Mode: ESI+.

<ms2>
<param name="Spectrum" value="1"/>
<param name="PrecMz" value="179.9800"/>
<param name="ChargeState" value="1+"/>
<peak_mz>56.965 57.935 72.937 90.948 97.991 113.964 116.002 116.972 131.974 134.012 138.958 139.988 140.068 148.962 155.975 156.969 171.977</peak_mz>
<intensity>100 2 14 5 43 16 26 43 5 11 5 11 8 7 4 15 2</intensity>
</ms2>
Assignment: Reads as inorganic or metal-containing ion. (p = 0.80). tR 5.7 min.

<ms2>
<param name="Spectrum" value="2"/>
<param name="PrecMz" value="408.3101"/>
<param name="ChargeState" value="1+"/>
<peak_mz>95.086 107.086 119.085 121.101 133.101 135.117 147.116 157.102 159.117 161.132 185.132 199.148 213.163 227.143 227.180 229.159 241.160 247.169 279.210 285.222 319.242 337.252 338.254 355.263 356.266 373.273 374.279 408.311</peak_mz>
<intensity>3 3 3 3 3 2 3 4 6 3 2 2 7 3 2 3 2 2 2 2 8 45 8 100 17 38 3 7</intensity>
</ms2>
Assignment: Tentatively 7alpha-hydroxy-3-oxo-5beta-cholan-24-oate, CC(CCC(=O)O)C1CCC2C3C(O)CC4CC(=O)CCC4(C)C3CCC12C or a related isomer (C24H38O4, [M+NH4]+). Likely class: Steroids and steroid derivatives. (p = 0.68). tR 5.8 min.
Candidates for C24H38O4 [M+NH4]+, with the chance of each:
  Apocholic acid, CC(CCC(=O)O)C1CCC2=C3CCC4CC(O)CCC4(C)C3CC(O)C21C, p=30%
  7alpha-hydroxy-3-oxo-5beta-cholan-24-oate, CC(CCC(=O)O)C1CCC2C3C(O)CC4CC(=O)CCC4(C)C3CCC12C, p=12%
  other, p=58%
Peaks:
  408.311 = C24H42NO4+ precursor
  373.273 = C24H37O3+ (loss of H2O + NH3)
  355.263 = C24H35O2+ (loss of 2 H2O + NH3)
  337.252 = C24H33O+ (loss of H9NO3)
  319.242 = C24H31+ (loss of H11NO4)
  213.163 = C16H21+ (loss of C8H21NO4)
  159.117 = C12H15+

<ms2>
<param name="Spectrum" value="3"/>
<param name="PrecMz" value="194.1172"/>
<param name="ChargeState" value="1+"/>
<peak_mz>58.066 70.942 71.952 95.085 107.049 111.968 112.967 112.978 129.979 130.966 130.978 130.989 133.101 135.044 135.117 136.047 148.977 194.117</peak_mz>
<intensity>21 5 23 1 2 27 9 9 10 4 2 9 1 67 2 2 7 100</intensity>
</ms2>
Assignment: Likely formula C11H16NO2 ([M]+, ion C11H16NO2+). tR 5.2 min.

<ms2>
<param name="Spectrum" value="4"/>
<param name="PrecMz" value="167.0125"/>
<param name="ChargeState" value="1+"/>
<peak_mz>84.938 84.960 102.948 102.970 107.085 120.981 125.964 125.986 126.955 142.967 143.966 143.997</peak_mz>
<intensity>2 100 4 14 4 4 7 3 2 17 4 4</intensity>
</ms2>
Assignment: Reads as inorganic or metal-containing ion. (p = 0.80). tR 5.3 min.

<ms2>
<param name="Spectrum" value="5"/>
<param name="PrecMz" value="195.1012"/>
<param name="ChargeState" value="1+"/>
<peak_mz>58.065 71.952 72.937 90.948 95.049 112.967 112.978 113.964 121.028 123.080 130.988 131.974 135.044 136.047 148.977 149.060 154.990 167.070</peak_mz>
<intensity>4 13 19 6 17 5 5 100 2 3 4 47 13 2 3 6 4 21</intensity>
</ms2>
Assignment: Likely formula C11H14O3 ([M+H]+, ion C11H15O3+). Some main peaks are unassigned, so the spectrum may be mixed. tR 5.6 min.

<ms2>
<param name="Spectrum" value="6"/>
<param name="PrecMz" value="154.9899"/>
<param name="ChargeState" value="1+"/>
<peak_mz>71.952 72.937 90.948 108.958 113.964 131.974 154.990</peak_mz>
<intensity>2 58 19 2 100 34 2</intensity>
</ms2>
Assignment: Reads as inorganic or metal-containing ion. (p = 0.80). tR 5.4 min.

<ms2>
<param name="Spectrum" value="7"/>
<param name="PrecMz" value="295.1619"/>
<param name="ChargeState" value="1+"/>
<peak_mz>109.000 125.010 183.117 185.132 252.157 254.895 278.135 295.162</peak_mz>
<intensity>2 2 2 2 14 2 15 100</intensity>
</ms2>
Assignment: Tentative composition C13H24N2NaO4+. A better scan would help confirm this. (p = 0.88). tR 5.4 min.
Peaks:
  295.162 = C13H24N2NaO4+ precursor
  278.135 = C13H21NNaO4+ (loss of NH3)
  252.157 = C12H23NNaO3+ (loss of HNCO)
  109.000 = C2H2N2NaO2+ (loss of C11H22O2)

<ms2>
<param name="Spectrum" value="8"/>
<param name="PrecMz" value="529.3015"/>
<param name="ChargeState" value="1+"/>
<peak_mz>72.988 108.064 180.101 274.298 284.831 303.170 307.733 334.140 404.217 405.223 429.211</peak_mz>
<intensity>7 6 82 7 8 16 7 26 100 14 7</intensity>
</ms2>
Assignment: Formula candidates: C28H41N4O6+ (score 0.10, explains 69%). tR 5.2 min.

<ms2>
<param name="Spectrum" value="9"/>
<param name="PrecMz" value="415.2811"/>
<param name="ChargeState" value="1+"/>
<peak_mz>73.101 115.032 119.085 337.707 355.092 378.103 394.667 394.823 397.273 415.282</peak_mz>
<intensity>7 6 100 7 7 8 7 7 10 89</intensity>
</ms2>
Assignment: Tentative composition C24H40NaO4+. (p = 0.67). tR 5.3 min.
Peaks:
  415.282 = C24H40NaO4+ precursor
  119.085 = C9H11+
  73.101 = C5H13+

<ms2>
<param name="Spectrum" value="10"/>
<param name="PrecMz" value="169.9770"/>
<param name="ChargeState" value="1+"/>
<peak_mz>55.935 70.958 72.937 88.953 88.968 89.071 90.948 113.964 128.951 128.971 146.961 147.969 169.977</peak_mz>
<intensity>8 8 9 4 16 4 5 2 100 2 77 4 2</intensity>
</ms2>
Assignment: Reads as inorganic or metal-containing ion. (p = 0.80). tR 5.5 min.

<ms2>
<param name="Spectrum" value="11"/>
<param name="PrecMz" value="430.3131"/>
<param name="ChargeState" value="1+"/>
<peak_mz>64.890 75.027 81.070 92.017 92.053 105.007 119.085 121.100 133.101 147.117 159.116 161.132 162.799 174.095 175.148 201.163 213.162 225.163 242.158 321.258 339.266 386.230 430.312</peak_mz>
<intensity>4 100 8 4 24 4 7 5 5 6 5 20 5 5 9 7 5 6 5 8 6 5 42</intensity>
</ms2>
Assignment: Likely formula C27H47NO3S ([M+H-2H2O]+, ion C27H44NOS+). (p = 0.78). tR 5.3 min.
Candidates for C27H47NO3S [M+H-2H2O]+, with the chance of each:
  CSCCNC(=O)CCC(C)C1CCC2C3C(O)CC4CC(O)CCC4(C)C3CCC12C, p=24%
  CSCCNC(=O)CCC(C)C1CCC2C3CC(O)C4CC(O)CCC4(C)C3CCC12C (in silico), p=11%
  CSCCNC(=O)CCC(C)C1CCC2C3CCC4CC(O)CCC4(C)C3CC(O)C12C, p=4%
  other, p=61%
Peaks:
  430.312 = C27H44NOS+ precursor
  321.258 = C24H33+ (loss of C3H11NOS)
  225.163 = C17H21+
  201.163 = C15H21+
  175.148 = C13H19+
  174.095 = C8H16NOS+
  161.132 = C12H17+
  159.116 = C12H15+
  147.117 = C11H15+
  133.101 = C10H13+
  121.100 = C9H13+
  119.085 = C9H11+
  92.053 = C3H10NS+
  92.017 = C2H6NOS+
  81.070 = C6H9+
  75.027 = C3H7S+

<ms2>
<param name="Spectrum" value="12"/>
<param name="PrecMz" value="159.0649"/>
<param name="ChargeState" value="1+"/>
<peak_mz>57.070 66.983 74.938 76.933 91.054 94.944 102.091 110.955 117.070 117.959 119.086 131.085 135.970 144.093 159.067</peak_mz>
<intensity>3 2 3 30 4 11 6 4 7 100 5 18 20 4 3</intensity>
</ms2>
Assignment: Reads as inorganic or metal-containing ion. (p = 0.80). tR 5.4 min.

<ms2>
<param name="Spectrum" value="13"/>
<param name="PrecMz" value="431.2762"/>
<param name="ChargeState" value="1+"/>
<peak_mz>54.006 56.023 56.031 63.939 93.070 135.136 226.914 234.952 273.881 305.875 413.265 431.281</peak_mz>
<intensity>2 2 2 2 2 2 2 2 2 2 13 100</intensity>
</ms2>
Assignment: Precursor loses H2O to 413.265. Low-mass fragments fit 93.070 C7H9+. Formula candidates: C21H39N2O7+ (score 0.10, explains 29%). tR 5.1 min.

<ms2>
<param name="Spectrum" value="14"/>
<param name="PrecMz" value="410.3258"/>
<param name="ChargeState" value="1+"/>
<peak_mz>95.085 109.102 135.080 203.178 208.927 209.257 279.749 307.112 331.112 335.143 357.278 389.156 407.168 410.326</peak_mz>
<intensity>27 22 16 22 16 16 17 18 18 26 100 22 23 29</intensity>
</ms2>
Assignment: Composition C24H44NO4+; not identified further. tR 5.7 min.

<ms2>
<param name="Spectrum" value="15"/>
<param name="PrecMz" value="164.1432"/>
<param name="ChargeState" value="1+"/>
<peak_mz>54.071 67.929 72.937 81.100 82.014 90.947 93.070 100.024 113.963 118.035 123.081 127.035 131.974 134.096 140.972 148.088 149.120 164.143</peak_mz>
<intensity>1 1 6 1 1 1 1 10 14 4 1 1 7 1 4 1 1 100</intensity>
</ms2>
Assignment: Composition C11H18N+; not identified further. This ion alone may not settle the call. tR 5.4 min.

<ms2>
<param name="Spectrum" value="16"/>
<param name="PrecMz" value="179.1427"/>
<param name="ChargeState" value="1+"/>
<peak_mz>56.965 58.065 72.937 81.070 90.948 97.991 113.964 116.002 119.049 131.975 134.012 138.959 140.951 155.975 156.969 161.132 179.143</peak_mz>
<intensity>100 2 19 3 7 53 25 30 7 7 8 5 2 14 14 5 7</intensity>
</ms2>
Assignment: Composition C12H19O+; not identified further. A better scan would help confirm this. Some main peaks are unassigned, so the spectrum may be mixed. tR 5.4 min.

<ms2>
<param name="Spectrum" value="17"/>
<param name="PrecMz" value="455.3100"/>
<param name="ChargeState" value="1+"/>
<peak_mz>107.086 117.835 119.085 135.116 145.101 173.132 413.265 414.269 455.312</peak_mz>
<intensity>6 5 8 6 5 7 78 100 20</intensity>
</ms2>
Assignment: Low-mass fragments fit 173.132 C13H17+, 145.101 C11H13+, 135.116 C10H15+, 119.085 C9H11+, 107.086 C8H11+. tR 5.2 min.

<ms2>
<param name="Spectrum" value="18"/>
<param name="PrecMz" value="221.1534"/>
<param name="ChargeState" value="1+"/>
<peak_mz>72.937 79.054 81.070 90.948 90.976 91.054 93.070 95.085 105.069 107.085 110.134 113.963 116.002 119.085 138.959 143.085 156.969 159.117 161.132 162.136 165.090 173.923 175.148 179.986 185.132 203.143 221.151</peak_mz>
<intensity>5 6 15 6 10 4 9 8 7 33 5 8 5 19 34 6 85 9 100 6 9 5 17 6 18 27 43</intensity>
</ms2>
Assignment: Likely formula C14H20O2 ([M+H]+, ion C14H21O2+). (p = 0.89). tR 5.2 min.
Candidates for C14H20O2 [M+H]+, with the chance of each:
  C=C1CCCC2(C)CC3OC(=O)CC3CC12, p=10%
  other, p=90%
Peaks:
  221.151 = C14H21O2+ precursor
  203.143 = C14H19O+ (loss of H2O)
  185.132 = C14H17+ (loss of 2 H2O)
  175.148 = C13H19+ (loss of CH2O2)
  165.090 = C10H13O2+ (loss of C4H8)
  161.132 = C12H17+ (loss of C2H4O2)
  159.117 = C12H15+ (loss of C2H6O2)
  143.085 = C11H11+ (loss of C3H10O2)
  119.085 = C9H11+ (loss of C5H10O2)
  107.085 = C8H11+ (loss of C6H10O2)
  105.069 = C8H9+ (loss of C6H12O2)
  95.085 = C7H11+ (loss of C7H10O2)
  93.070 = C7H9+ (loss of C7H12O2)
  81.070 = C6H9+ (loss of C8H12O2)
  79.054 = C6H7+ (loss of C8H14O2)

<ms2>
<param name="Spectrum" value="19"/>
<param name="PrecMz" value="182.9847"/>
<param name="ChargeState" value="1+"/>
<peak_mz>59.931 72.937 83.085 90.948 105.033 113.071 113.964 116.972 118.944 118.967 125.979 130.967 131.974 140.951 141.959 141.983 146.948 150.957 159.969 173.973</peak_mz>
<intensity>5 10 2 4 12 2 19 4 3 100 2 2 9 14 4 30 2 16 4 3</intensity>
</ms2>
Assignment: Reads as inorganic or metal-containing ion. (p = 0.80). tR 5.4 min.

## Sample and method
Species: Rattus norvegicus
MS platform: Q Exactive
Run details: setting: site NY; method: C18 reverse phase, positive mode, Q Exactive; material: cecum; extract: 50% MeOH
Title: CMI - SEED - Cecum Metabolomics
